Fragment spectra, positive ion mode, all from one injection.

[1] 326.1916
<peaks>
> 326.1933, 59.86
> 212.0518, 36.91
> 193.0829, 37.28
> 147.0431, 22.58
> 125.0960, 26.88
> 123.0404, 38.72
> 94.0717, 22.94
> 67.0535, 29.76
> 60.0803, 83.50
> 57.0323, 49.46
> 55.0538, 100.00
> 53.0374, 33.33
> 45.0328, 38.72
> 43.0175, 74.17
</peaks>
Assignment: Fragments with one fitting formula: 60.0803 C3H10N+, 57.0323 C3H5O+, 55.0538 C4H7+, 45.0328 C2H5O+, 43.0175 C2H3O+. tR 7.7 min. Energy setting: 20.

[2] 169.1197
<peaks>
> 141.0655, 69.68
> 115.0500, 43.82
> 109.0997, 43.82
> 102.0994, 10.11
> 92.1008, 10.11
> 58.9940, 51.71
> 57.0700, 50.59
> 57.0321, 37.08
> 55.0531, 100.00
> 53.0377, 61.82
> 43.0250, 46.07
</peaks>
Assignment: The ion is C10H17O2+. This scan alone may not settle the call. Confidence 0.91. tR 7.7 min. Energy setting: 20.

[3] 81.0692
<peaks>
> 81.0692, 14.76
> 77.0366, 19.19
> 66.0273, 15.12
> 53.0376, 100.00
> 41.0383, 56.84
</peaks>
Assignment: Best ion formula, uncertain: C6H9+. Confidence 0.52. tR 7.7 min. Energy setting: 20.

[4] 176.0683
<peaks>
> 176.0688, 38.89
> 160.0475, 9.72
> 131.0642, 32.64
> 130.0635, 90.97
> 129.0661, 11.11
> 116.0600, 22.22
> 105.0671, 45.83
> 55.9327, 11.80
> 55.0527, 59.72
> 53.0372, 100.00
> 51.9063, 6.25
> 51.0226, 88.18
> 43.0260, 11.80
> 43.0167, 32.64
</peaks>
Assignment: Ion C10H10NO2+, likely [M+H]+ of C10H9NO2; structure open. This scan alone may not settle the call. Confidence 0.88. tR 7.7 min. Energy setting: 20.
Possible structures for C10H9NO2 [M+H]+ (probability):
- Indole-3-acetic acid, O=C(O)Cc1c[nH]c2ccccc12, p=0.24
- none of these, p=0.76

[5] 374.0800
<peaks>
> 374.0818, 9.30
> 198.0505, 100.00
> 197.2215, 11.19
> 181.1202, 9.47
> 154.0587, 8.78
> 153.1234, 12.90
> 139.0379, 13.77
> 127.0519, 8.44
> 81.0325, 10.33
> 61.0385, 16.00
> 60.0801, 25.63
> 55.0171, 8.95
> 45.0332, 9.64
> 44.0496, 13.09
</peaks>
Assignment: Losses from the precursor: C6H8O6 to 198.0505. Fragments with one fitting formula: 60.0801 C3H10N+, 55.0171 C3H3O+, 45.0332 C2H5O+, 44.0496 C2H6N+. tR 7.7 min. Energy setting: 20.

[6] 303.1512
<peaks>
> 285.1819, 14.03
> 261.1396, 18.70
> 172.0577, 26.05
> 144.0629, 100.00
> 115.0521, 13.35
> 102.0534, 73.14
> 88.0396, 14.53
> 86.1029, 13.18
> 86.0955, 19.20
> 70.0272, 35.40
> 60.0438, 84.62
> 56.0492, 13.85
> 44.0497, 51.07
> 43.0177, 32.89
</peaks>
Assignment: Best ion formula, uncertain: C13H23N2O6+. This scan alone may not settle the call. Confidence 0.73. tR 7.7 min. Energy setting: 20.

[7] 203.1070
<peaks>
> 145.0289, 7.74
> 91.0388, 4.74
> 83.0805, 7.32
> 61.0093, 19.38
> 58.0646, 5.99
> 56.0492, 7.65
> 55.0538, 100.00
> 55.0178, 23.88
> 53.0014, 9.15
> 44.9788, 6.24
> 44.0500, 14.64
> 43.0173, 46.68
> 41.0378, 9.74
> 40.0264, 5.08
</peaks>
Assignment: Best ion formula, uncertain: C10H19O2S+. This spectrum alone may not be enough to confirm it. Confidence 0.75. tR 7.7 min. Energy setting: 20.

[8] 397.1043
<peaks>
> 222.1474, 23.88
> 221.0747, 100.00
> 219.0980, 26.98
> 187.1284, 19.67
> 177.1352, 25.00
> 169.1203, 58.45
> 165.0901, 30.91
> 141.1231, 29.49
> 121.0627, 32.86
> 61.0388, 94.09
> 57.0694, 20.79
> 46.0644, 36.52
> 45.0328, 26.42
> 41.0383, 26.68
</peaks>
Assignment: Tentative formulas, best first: C17H21N2O7S+ (score 0.13, explains 87%). Losses from the precursor: C6H8O6 to 221.0747. Fragments with one fitting formula: 57.0694 C4H9+, 46.0644 C2H8N+, 45.0328 C2H5O+, 41.0383 C3H5+. tR 7.7 min. Energy setting: 20.

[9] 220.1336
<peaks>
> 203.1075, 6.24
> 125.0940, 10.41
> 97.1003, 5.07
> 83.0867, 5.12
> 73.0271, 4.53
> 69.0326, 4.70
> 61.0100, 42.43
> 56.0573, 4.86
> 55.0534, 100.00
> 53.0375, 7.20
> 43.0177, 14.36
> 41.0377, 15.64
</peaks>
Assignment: Best ion formula, uncertain: C10H22NO2S+. Confidence 0.69. tR 7.7 min. Energy setting: 20.

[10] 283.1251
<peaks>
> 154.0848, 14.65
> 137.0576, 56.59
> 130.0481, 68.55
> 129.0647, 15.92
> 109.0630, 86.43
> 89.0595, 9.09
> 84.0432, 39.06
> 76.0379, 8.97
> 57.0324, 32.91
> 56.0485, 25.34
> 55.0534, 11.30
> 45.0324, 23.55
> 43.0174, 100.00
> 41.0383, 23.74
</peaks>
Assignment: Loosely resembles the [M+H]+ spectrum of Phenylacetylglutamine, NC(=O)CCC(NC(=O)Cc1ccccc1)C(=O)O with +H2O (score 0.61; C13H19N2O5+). Tentative formulas, best first: C13H19N2O5+ (score 0.17, explains 97%). Losses from the precursor: C5H7NO3 to 154.0848. Fragments with one fitting formula: 89.0595 C4H9O2+, 76.0379 C2H6NO2+, 57.0324 C3H5O+, 56.0485 C3H6N+, 55.0534 C4H7+, 45.0324 C2H5O+, 43.0174 C2H3O+, 41.0383 C3H5+. tR 7.8 min. Energy setting: 20.

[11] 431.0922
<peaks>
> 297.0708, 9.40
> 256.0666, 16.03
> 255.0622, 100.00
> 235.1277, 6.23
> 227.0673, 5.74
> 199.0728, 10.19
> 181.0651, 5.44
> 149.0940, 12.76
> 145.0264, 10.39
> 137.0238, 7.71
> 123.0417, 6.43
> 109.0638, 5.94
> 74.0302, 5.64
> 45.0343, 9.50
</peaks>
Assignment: Tentative formulas, best first: C15H20N4O9P+ (score 0.11, explains 93%); C16H19N2O12+ (score 0.11, explains 89%). Losses from the precursor: C6H8O6 to 255.0622. Fragments with one fitting formula: 45.0343 C2H5O+. tR 7.8 min. Energy setting: 20.

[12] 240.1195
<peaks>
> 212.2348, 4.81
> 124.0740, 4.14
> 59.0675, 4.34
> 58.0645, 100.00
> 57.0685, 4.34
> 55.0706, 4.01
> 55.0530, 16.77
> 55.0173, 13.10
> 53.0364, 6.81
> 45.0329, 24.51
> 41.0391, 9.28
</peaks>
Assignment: Best ion formula, uncertain: C12H18NO4+. This scan alone may not settle the call. Confidence 0.74. tR 7.8 min. Energy setting: 20.

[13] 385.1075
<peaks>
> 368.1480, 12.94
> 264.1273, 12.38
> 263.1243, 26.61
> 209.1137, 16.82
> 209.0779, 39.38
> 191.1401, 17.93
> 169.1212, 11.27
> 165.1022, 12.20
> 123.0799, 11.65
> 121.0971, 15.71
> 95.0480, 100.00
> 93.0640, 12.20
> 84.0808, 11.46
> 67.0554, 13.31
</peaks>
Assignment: Losses from the precursor: C6H8O6 to 209.0779. Fragments with one fitting formula: 84.0808 C5H10N+, 67.0554 C5H7+. tR 7.8 min. Energy setting: 20.

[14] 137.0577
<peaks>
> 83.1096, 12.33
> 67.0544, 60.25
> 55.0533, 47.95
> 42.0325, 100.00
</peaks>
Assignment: Best ion formula, uncertain: C8H9O2+. This scan alone may not settle the call. Some main peaks are unassigned, so the spectrum may be mixed. tR 7.8 min. Energy setting: 20.

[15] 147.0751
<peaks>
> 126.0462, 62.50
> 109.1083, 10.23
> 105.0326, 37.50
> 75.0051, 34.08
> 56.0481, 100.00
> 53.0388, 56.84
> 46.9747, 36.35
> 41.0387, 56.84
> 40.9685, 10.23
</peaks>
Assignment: [M+H]+ of C5H10N2O3; best candidate, uncertain: Glutamine, NC(=O)CCC(N)C(=O)O. This scan alone may not settle the call. Confidence 0.52. tR 7.8 min. Energy setting: 20.
Possible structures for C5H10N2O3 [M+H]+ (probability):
- Glutamine, NC(=O)CCC(N)C(=O)O, p=0.52
- none of these, p=0.48

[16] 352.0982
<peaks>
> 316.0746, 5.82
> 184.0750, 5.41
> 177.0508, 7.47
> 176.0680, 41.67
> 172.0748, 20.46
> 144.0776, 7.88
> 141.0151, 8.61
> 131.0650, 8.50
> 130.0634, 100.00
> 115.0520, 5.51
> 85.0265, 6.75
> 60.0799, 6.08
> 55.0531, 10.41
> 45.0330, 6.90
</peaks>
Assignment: Best ion formula, uncertain: C16H18NO8+. This ion alone may not settle the call. Confidence 0.75. tR 7.8 min. Energy setting: 20.

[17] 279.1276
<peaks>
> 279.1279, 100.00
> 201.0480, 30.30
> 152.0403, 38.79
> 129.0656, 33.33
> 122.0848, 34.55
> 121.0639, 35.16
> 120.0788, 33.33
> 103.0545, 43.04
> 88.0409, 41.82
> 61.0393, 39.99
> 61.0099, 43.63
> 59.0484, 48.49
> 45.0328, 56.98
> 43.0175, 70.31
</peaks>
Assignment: Best ion formula, uncertain: C12H20N2NaO4+. This ion alone may not settle the call. Confidence 0.53. tR 7.8 min. Energy setting: 20.

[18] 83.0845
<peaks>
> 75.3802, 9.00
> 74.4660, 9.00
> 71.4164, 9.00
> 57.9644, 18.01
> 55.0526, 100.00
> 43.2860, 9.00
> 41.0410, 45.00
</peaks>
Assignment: The ion is C6H11+. This scan alone may not settle the call. Confidence 0.93. tR 7.8 min. Energy setting: 20.

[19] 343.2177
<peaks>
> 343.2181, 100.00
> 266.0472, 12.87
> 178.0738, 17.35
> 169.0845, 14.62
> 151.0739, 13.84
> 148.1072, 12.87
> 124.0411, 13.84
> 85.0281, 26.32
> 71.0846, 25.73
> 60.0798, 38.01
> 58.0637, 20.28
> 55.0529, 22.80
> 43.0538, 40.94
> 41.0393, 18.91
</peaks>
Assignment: Fragments with one fitting formula: 71.0846 C5H11+, 60.0798 C3H10N+, 58.0637 C3H8N+, 55.0529 C4H7+, 43.0538 C3H7+, 41.0393 C3H5+. tR 7.8 min. Energy setting: 20.

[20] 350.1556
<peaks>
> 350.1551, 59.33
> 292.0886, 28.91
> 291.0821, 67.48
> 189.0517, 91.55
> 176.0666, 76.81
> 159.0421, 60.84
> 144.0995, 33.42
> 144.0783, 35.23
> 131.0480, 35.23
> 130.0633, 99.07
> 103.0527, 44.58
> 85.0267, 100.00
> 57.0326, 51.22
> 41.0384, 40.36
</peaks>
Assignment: Best ion formula, uncertain: C18H24NO6+. This scan alone may not settle the call. Confidence 0.70. tR 7.8 min. Energy setting: 20.

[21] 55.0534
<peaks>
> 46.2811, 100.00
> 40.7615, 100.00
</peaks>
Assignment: Best ion formula, uncertain: C4H7+. May be an in-source fragment. Some main peaks are unassigned, so the spectrum may be mixed. tR 7.8 min. Energy setting: 20.

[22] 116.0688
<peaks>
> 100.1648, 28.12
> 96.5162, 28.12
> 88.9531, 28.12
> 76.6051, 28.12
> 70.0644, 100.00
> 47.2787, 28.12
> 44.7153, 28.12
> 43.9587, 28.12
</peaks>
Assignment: Ion C5H10NO2+, likely [M+H]+ of C5H9NO2; structure open. Some main peaks are unassigned, so the spectrum may be mixed. tR 7.8 min. Energy setting: 20.

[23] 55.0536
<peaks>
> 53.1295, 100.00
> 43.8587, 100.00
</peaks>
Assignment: Best ion formula, uncertain: C4H7+. May be an in-source fragment. tR 7.8 min. Energy setting: 20.

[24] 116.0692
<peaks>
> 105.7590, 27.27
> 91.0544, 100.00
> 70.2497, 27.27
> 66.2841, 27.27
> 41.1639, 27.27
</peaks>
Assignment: The ion is C5H10NO2+. This scan alone may not settle the call. Some main peaks are unassigned, so the spectrum may be mixed. tR 7.8 min. Energy setting: 20.

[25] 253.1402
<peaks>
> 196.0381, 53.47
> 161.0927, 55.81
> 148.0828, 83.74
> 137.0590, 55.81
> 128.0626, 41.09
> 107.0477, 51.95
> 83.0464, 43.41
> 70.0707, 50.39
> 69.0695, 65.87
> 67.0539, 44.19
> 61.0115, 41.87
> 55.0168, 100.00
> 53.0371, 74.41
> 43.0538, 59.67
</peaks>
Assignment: Fragments with one fitting formula: 69.0695 C5H9+, 55.0168 C3H3O+, 43.0538 C3H7+. tR 7.8 min. Energy setting: 20.

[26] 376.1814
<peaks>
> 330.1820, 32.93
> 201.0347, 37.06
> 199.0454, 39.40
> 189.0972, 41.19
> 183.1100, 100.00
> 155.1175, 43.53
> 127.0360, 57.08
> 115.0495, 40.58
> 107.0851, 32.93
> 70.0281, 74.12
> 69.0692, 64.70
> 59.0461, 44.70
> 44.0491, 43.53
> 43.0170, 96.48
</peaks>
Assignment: Best ion formula, uncertain: C19H26N3O5+. This scan alone may not settle the call. Confidence 0.77. tR 7.8 min. Energy setting: 20.

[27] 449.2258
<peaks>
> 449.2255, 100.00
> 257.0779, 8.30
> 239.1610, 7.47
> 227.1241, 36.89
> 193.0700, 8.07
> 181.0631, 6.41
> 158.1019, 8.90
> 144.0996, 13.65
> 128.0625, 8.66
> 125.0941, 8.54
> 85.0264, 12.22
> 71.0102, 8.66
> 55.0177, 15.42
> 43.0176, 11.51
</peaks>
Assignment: Fragments with one fitting formula: 55.0177 C3H3O+, 43.0176 C2H3O+. tR 7.9 min. Energy setting: 20.

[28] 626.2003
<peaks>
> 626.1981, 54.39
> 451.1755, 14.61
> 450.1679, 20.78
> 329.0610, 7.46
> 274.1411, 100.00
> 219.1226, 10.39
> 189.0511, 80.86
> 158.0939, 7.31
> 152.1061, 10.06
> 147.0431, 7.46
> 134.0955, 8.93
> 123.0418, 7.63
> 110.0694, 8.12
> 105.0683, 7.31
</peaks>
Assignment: Best ion formula, uncertain: C28H36NO15+. This scan alone may not settle the call. Confidence 0.77. tR 7.9 min. Energy setting: 20.

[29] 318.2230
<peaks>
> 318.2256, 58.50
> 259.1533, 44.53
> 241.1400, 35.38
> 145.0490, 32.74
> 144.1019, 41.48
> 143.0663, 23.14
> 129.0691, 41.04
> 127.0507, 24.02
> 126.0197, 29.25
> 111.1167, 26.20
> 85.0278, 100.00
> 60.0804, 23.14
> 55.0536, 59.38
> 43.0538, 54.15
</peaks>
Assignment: Tentative formulas, best first: C16H32NO5+ (score 0.16, explains 75%). Fragments with one fitting formula: 111.1167 C8H15+, 60.0804 C3H10N+, 55.0536 C4H7+, 43.0538 C3H7+. tR 7.9 min. Energy setting: 20.

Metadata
Species: Homo sapiens
Mass spectrometer: Bruker TIMS tof MS
Study design: Evaluates filter aided sample preparation (FASP) as a way to isolate both protein and metabolite fractions from one urine sample. Metabolite profiles of FASP filtrate and FASP residue (concentrate) are compared with untreated raw urine by LC-MS.
Material: urine
Extract: FASP filtrate
Run details: sample source: Urine; factor: Metabolite peak Area; chromatography: Reversed phase; Bruker Intensity Solo 1.8 C18-2 (2.1 × 100 mm 1.8 μm 90 Å)
Dataset: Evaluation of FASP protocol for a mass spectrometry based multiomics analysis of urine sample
